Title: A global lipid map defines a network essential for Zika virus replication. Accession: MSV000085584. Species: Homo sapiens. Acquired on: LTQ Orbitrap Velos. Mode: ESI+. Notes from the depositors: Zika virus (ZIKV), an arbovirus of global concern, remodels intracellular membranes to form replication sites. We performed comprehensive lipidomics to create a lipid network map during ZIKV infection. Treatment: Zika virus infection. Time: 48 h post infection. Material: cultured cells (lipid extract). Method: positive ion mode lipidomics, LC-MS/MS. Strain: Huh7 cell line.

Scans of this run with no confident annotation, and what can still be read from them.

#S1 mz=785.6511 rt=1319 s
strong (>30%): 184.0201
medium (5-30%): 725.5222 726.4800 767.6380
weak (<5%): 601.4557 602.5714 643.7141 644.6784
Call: The ion is C45H90N2O6P+. This scan alone may not settle the call.

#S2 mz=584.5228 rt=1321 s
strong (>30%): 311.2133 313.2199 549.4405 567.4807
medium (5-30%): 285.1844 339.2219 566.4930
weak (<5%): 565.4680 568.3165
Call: Best ion formula, uncertain: C35H70NO5+. This scan alone may not settle the call. Much of the strong signal is not assigned to this ion.

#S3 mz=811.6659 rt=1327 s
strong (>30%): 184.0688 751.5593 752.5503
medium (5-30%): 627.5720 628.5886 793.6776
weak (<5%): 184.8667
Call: Best ion formula, uncertain: C47H92N2O6P+. Much of the strong signal is not assigned to this ion.

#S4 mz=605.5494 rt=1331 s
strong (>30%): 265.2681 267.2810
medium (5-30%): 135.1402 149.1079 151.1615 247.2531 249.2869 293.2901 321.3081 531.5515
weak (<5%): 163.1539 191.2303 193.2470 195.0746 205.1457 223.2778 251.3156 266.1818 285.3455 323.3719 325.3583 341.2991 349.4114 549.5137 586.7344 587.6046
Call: Best ion formula, uncertain: C39H73O4+. This scan alone may not settle the call.

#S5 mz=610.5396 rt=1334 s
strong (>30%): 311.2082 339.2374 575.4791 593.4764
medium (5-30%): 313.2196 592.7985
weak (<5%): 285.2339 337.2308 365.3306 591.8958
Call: Best ion formula, uncertain: C37H72NO5+. This scan alone may not settle the call.

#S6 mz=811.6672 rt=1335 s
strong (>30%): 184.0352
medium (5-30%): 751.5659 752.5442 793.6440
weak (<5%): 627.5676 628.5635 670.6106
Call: Best ion formula, uncertain: C47H92N2O6P+. This scan alone may not settle the call.

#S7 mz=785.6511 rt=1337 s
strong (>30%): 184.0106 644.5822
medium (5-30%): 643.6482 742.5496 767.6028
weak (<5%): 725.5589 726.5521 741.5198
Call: Best ion formula, uncertain: C45H90N2O6P+.

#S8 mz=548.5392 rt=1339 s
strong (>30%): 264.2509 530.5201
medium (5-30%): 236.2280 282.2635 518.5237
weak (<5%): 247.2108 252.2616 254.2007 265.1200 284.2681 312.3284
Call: The ion is C36H70NO2+. This scan alone may not settle the call. Much of the strong signal is not assigned to this ion.
